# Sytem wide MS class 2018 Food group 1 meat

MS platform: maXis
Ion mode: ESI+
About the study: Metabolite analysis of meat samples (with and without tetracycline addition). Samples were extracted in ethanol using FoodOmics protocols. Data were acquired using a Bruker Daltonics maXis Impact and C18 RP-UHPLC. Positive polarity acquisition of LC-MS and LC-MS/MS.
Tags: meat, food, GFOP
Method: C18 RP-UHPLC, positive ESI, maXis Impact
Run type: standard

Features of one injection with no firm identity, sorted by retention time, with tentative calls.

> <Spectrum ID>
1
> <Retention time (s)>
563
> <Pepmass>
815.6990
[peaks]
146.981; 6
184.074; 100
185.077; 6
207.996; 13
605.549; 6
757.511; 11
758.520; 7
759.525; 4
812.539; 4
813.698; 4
C47H96N2O6P+; most likely C47H95N2O6P as [M+H]+. No structure assigned. A better scan would help confirm this.
Annotated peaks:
- 184.074 = C5H15NO4P+

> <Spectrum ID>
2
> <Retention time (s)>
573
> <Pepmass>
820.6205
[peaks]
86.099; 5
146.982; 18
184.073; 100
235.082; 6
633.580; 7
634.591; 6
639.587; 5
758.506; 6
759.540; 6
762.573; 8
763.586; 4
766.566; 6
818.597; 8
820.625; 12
Likely the lipid PC O-40:6 (C48H86NO7P, [M+H]+). A better scan would help confirm this.
Annotated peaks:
- 184.073 = C5H15NO4P+
- 633.580 = C41H77O4+ loss of C7H10NO3P
- 820.625 = precursor

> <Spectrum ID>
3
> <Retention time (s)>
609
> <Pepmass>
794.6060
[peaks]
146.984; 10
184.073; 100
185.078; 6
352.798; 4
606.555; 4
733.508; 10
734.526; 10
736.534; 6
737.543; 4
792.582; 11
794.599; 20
Tentative composition C46H85NO7P+.
Annotated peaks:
- 146.984 = C4H4O4P+
- 184.073 = C5H15NO4P+
- 606.555 = C35H77NO4P+ loss of C11H8O3
- 794.599 = precursor

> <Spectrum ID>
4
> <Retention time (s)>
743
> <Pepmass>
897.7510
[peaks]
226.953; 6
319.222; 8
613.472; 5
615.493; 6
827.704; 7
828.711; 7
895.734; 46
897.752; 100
Ion formula C55H102NaO7+; adduct and structure open. A better scan would help confirm this.

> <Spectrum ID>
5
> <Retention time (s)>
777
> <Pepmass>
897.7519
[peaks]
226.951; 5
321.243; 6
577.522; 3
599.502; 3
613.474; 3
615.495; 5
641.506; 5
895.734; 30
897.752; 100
Ion formula C55H102NaO7+; adduct and structure open.
